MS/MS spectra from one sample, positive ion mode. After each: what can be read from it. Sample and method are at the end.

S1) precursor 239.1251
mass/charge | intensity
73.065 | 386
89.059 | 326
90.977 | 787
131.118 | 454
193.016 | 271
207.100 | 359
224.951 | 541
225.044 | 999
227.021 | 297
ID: Likely metal adduct ion. A better scan would help confirm this. Confidence 0.90. The spectrum may be mixed. Observed at 17.0 min. Collision energy 32.

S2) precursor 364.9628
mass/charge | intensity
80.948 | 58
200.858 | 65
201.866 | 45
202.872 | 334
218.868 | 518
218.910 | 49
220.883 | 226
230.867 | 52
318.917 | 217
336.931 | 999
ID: Likely inorganic or metal-containing ion. Confidence 0.80. The spectrum may be mixed. Observed at 16.9 min. Collision energy 32.

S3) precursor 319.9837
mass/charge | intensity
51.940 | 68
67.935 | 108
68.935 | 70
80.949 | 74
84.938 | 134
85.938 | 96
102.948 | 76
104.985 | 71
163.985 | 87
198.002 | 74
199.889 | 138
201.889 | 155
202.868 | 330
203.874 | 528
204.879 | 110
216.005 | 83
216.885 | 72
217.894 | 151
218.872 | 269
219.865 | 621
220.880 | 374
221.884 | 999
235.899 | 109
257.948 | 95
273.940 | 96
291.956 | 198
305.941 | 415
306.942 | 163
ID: Likely inorganic or metal-containing ion. Confidence 0.80. Observed at 17.0 min. Collision energy 32.

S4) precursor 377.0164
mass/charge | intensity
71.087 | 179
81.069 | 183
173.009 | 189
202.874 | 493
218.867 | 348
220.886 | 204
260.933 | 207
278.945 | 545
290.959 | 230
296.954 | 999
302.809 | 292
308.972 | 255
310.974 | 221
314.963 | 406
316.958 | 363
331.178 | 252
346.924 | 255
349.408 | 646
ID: Likely inorganic or metal-containing ion. Confidence 0.80. Observed at 17.0 min. Collision energy 32.

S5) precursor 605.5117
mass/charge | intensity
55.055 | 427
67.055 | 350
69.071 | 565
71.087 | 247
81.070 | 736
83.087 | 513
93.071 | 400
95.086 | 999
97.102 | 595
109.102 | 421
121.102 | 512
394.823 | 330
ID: Fragments with one fitting formula: 97.102 C7H13+, 81.070 C6H9+, 67.055 C5H7+. Observed at 16.9 min. Collision energy 32.

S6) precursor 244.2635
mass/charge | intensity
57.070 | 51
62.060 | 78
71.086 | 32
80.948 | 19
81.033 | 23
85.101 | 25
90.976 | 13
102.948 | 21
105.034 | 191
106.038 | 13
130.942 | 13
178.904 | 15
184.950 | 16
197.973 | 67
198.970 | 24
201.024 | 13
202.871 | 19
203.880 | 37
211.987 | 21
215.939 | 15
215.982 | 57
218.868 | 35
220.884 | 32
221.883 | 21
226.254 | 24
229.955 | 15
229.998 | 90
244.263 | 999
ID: Likely formula C15H33NO ([M+H]+, ion C15H34NO+). Observed at 17.0 min. Collision energy 32.

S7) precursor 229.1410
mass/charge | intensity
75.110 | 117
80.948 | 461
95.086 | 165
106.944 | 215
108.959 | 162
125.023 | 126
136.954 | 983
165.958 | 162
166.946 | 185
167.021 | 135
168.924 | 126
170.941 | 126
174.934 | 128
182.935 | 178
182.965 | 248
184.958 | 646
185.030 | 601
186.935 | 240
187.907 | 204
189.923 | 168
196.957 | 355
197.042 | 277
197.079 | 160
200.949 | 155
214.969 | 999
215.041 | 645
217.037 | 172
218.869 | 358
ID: Likely inorganic or metal-containing ion. Confidence 0.80. The spectrum may be mixed. Observed at 17.0 min. Collision energy 32.

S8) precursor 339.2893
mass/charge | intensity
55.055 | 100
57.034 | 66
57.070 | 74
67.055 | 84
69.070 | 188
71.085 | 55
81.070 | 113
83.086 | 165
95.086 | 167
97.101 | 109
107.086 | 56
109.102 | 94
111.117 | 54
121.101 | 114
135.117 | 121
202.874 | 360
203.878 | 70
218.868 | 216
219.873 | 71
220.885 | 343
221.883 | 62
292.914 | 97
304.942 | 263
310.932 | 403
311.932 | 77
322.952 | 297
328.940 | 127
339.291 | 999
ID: Best ion formula, uncertain: C21H39O3+. May be an in-source fragment. The spectrum may be mixed. Observed at 17.0 min. Collision energy 32.

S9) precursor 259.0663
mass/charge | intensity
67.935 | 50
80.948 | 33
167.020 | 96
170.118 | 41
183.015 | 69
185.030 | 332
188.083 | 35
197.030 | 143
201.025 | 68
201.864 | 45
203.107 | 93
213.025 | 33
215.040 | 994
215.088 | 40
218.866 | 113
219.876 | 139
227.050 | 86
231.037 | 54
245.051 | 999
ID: Tentative formulas, best first: C8H19O5S2+ 0.09. Observed at 17.0 min. Collision energy 32.

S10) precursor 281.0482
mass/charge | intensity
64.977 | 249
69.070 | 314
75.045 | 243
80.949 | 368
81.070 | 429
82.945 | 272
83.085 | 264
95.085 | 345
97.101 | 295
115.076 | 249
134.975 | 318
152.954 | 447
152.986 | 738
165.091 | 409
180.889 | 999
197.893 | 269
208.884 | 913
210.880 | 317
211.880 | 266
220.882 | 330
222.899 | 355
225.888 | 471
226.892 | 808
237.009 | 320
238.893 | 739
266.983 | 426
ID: Likely inorganic or metal-containing ion. Confidence 0.80. Observed at 17.0 min. Collision energy 32.

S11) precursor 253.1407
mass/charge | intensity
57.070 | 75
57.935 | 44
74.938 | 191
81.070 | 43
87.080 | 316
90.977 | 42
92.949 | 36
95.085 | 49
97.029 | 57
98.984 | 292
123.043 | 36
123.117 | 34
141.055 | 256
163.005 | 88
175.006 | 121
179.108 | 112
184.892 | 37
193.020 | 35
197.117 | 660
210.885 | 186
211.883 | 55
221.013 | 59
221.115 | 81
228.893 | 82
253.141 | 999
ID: Best ion formula, uncertain: C12H22NaO4+. Confidence 0.64. The spectrum may be mixed. Observed at 17.0 min. Collision energy 32.
Peak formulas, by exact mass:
m/z 253.141 C12H22NaO4+ precursor
m/z 221.115 C11H18NaO3+ (loss of CH4O)
m/z 197.117 C11H17O3+ (loss of CH5NaO)
m/z 141.055 C7H9O3+ (loss of C5H13NaO)
m/z 123.117 C9H15+ (loss of C3H7NaO4)
m/z 123.043 C7H7O2+ (loss of C5H15NaO2)
m/z 97.029 C5H5O2+ (loss of C7H17NaO2)
m/z 95.085 C7H11+ (loss of C5H11NaO4)
m/z 87.080 C5H11O+ (loss of C7H11NaO3)
m/z 81.070 C6H9+ (loss of C6H13NaO4)
m/z 57.070 C4H9+ (loss of C8H13NaO4)
Possible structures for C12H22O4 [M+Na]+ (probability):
Dodecanedioic acid, O=C(O)CCCCCCCCCCC(=O)O 0.40
something else 0.60

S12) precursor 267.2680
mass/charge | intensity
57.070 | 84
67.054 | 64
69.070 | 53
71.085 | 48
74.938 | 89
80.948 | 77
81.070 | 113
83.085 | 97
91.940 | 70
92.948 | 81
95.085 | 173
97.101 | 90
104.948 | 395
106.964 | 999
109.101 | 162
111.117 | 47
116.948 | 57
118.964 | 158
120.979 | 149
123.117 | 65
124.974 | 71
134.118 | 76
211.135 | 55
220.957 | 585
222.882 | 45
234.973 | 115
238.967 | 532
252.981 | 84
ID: Best ion formula, uncertain: C18H35O+. Much of the strong signal is not assigned to this ion. The spectrum may be mixed. Observed at 16.9 min. Collision energy 32.

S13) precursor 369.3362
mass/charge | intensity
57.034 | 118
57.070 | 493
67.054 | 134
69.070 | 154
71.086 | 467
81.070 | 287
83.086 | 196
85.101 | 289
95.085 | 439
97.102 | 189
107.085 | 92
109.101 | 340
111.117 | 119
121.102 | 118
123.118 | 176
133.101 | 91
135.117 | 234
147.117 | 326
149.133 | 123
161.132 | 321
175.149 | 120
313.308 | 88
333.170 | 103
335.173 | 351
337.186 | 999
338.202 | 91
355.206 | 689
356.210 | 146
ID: Fragments with one fitting formula: 161.132 C12H17+, 149.133 C11H17+, 147.117 C11H15+, 135.117 C10H15+, 133.101 C10H13+, 111.117 C8H15+, 109.101 C8H13+, 107.085 C8H11+, 97.102 C7H13+, 95.085 C7H11+, 85.101 C6H13+, 83.086 C6H11+, 81.070 C6H9+, 71.086 C5H11+, 69.070 C5H9+, 67.054 C5H7+, 57.070 C4H9+, 57.034 C3H5O+. Observed at 17.0 min. Collision energy 32.

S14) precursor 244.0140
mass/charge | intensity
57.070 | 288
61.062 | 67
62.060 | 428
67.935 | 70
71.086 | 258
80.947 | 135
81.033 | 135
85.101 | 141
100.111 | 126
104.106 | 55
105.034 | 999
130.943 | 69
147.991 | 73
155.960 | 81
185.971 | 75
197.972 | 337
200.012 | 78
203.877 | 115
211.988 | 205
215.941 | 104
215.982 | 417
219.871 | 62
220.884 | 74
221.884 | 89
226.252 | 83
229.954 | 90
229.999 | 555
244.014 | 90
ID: Neutral losses: C2H4 to 215.982, C2H6O to 197.972. Fragments with one fitting formula: 62.060 C2H8NO+. The spectrum may be mixed. Observed at 17.0 min. Collision energy 32.

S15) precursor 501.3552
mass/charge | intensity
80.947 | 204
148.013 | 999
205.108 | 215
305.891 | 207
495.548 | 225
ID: Best ion formula, uncertain: C29H50NaO5+. Another ion of the same compound would help confirm this. Confidence 0.64. Observed at 17.0 min. Collision energy 32.
Peak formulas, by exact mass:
m/z 205.108 C9H17O5+
m/z 148.013 C6H5NaO3+•

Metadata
Mass spectrometer: Thermo Q Exactive HF-X Orbitrap
Study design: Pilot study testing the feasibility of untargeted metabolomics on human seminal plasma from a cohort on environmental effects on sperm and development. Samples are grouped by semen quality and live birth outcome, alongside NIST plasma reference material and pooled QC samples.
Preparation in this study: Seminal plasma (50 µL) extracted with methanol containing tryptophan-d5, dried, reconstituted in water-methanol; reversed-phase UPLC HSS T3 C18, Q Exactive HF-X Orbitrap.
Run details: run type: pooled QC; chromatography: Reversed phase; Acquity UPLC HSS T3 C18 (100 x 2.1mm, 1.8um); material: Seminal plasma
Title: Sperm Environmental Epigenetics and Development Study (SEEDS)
